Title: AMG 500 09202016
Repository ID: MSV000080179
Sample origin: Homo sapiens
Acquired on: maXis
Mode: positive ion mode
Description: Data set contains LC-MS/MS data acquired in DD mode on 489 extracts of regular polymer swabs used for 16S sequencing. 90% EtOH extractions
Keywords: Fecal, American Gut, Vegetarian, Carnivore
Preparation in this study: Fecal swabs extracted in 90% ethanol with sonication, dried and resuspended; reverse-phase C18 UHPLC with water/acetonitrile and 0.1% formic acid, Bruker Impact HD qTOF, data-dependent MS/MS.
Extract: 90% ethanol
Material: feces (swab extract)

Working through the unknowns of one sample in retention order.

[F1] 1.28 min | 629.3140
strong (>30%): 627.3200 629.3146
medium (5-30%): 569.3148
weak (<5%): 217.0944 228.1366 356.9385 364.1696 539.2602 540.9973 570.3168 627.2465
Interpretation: Composition C26H54KO14+; not identified further. This ion alone may not settle the call.

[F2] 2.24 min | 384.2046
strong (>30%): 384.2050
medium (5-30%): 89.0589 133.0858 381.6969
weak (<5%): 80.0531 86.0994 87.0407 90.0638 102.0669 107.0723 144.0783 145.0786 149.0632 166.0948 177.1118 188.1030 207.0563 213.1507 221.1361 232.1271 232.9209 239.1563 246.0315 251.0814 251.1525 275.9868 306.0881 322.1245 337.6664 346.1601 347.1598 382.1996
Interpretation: Low-mass fragments fit 133.0858 C6H13O3+, 89.0589 C4H9O2+.

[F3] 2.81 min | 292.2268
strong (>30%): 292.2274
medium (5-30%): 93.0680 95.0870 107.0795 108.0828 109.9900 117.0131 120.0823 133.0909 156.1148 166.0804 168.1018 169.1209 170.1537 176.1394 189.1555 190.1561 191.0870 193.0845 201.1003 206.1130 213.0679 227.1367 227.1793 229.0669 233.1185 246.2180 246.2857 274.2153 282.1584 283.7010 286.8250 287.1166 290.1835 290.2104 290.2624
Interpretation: Composition C18H30NO2+; not identified further.

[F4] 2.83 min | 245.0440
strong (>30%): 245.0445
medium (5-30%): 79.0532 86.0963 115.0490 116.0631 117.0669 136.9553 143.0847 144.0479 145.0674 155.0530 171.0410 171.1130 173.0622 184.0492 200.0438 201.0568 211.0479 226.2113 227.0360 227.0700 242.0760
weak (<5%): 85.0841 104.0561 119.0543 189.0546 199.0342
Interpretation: Unassigned.

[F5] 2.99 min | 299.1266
strong (>30%): 107.0485 [C7H7O+] 133.0645 [C9H9O+] 263.1047 [C18H15O2+] 281.1154 [C18H17O3+]
medium (5-30%): 81.0702 [C6H9+] 85.0648 [C5H9O+] 93.0697 [C7H9+] 95.0488 [C6H7O+] 95.0838 112.0758 117.0688 [C9H9+] 119.0506 119.0827 121.1018 [C9H13+] 145.0664 149.0582 153.0981 157.0630 159.0781 159.1187 160.1163 161.1350 176.0788 177.1284 179.1443 192.0751 195.1511 237.1454 243.2089 250.0755 253.1200 264.1075 282.1168 297.1284 297.1659
weak (<5%): 143.0483 [C10H7O+]
Interpretation: Tentatively Enterolactone, O=C1OCC(Cc2cccc(O)c2)C1Cc1cccc(O)c1 (C18H18O4, [M+H]+). Class: Furanoid lignans. Estimated probability 0.56.
Possible structures for C18H18O4 [M+H]+ (probability): Enterolactone, O=C1OCC(Cc2cccc(O)c2)C1Cc1cccc(O)c1 (0.56); 3,4-bis[(4-hydroxyphenyl)methyl]oxolan-2-one, O=C1OCC(Cc2ccc(O)cc2)C1Cc1ccc(O)cc1 (0.07); something else (0.37)

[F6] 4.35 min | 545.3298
strong (>30%): 545.3292 [precursor]
medium (5-30%): 363.1625 487.3246
weak (<5%): 227.2003 [C14H27O2+] 229.2064 287.1452 [C12H24NaO6+] 305.1557 [C12H26NaO7+] 319.1348 [C12H24NaO8+] 345.1528 364.1655 488.3281 501.3058
Interpretation: Tentatively CCCCCCCCCCCC(=O)OCCOCCOCCOCCOCCOCCOCC(=O)O or a related isomer (C26H50O10, [M+Na]+). Estimated probability 0.68.
Possible structures for C26H50O10 [M+Na]+ (probability): CCCCCCCCCCCC(=O)OCCOCCOCCOCCOCCOCCOCC(=O)O (0.68); polysorbate 20, CCCCCCCCCCCC(=O)OCCOCC(OCCO)C1OCC(OCCO)C1OCCO (0.04); something else (0.28)

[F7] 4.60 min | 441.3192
strong (>30%): 89.0601 121.0646 [C8H9O+] 133.0860 165.0912 [C10H13O2+] 291.2314 [C19H31O2+] 315.1779 [C16H27O6+] 439.2650
medium (5-30%): 79.0566 81.0701 [C6H9+] 85.1020 87.0423 91.0529 93.0708 109.1057 121.0999 [C9H13+] 123.0867 127.1474 [C9H19+] 149.0975 159.1146 162.8301 163.1470 [C12H19+] 177.1120 177.1618 209.1223 227.2028 240.1132 245.2253 [C18H29+] 247.1971 248.2076 271.1566 379.2482 [C22H35O5+] 410.2186
weak (<5%): 120.0506 176.1456 211.7763 316.1528
Interpretation: Tentatively CCCCCCC(C)(C)c1ccc(OCCOCCOCCOCCOCCO)cc1 or a related isomer (C25H44O6, [M+H]+). Estimated probability 0.50.
Possible structures for C25H44O6 [M+H]+ (probability): CCCCCCC(C)(C)c1ccc(OCCOCCOCCOCCOCCO)cc1 (0.21); CCCCCCCCCc1ccc(OCCOCCOCCOCCOCCO)cc1 (0.12); something else (0.67)

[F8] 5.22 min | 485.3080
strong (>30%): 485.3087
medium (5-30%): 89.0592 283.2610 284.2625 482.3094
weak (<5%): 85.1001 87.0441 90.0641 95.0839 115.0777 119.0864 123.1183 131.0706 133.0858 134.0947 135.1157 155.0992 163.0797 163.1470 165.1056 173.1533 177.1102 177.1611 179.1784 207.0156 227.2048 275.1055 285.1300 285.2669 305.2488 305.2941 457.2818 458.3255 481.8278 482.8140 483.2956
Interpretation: Ion formula probably C24H46NaO8+. This scan alone may not settle the call.

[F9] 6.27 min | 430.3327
strong (>30%): 120.0806 [C8H10N+] 166.0856 [C9H12NO2+]
medium (5-30%): 81.0680 121.0837 131.0443 167.0891
weak (<5%): 79.0546 [C6H7+] 83.0895 95.0507 103.0531 109.1028 111.1151 123.1176 149.0572 165.0911 209.0957 265.2575
Interpretation: Ion formula probably C27H44NO3+. This scan alone may not settle the call. Estimated probability 0.68.

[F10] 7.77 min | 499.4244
strong (>30%): 160.0745 [C10H10NO+]
medium (5-30%): 98.9836 177.1019 [C10H13N2O+] 482.3959 [C32H52NO2+] 499.4237 [precursor]
weak (<5%): 115.0533 159.0679 161.0741 178.1063 188.0688 366.3810 457.3359 483.4138 497.4176
Interpretation: Likely N-behenoyl-5-hydroxytryptamide, CCCCCCCCCCCCCCCCCCCCCC(=O)NCCc1c[nH]c2ccc(O)cc12 or a close isomer (C32H54N2O2, [M+H]+). Estimated probability 0.86.
Possible structures for C32H54N2O2 [M+H]+ (probability): N-behenoyl-5-hydroxytryptamide, CCCCCCCCCCCCCCCCCCCCCC(=O)NCCc1c[nH]c2ccc(O)cc12 (0.86); something else (0.14)

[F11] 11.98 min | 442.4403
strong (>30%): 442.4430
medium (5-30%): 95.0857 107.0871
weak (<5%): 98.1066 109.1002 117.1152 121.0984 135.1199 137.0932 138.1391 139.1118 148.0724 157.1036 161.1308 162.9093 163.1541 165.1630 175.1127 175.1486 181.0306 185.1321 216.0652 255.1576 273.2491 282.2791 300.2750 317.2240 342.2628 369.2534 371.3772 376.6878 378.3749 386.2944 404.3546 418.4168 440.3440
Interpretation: Low-mass fragments fit 165.1630 C12H21+, 163.1541 C6H19N4O+, 139.1118 C9H15O+, 109.1002 C8H13+, 95.0857 C7H11+.
